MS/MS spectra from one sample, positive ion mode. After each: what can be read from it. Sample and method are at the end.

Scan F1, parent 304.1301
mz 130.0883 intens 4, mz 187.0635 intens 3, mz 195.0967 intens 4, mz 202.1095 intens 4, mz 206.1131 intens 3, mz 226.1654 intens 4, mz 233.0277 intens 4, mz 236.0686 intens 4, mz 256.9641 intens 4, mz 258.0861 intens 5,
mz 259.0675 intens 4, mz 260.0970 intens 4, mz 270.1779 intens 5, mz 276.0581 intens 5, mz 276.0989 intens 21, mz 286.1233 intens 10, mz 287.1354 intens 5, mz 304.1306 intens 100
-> Neutral losses: C2H4 to 276.0989, C5H8 to 236.0686. Retention 3.3 min.

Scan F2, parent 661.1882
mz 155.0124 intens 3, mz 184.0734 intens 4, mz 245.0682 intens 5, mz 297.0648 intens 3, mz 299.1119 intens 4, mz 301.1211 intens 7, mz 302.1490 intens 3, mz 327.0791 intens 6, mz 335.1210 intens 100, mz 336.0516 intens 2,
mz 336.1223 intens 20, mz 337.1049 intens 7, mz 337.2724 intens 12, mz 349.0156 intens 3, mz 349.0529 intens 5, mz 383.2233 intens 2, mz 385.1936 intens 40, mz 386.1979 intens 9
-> Tentative formulas, best first: C27H37N2O15S+ (100% of fragment height). Retention 6.3 min.

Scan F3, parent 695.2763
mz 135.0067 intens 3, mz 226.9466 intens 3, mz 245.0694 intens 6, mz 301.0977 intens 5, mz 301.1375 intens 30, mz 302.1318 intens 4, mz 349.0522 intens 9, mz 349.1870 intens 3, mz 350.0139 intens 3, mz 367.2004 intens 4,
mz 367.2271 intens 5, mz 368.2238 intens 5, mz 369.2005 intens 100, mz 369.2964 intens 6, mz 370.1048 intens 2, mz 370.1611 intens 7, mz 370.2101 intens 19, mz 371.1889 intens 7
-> No annotation. Retention 7.3 min.

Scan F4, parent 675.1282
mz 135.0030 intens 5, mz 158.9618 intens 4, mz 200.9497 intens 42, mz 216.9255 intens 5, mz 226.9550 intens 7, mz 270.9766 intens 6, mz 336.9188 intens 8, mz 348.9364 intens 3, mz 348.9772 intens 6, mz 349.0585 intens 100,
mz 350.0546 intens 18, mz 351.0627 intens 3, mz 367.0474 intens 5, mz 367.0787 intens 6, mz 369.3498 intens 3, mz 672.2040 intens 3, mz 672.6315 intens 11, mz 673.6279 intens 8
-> Tentative formulas, best first: C21H33N4O17P2+ (81% of fragment height). Retention 9.8 min.

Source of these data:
Source given for the study: animalia
Acquired on: maXis
Preparation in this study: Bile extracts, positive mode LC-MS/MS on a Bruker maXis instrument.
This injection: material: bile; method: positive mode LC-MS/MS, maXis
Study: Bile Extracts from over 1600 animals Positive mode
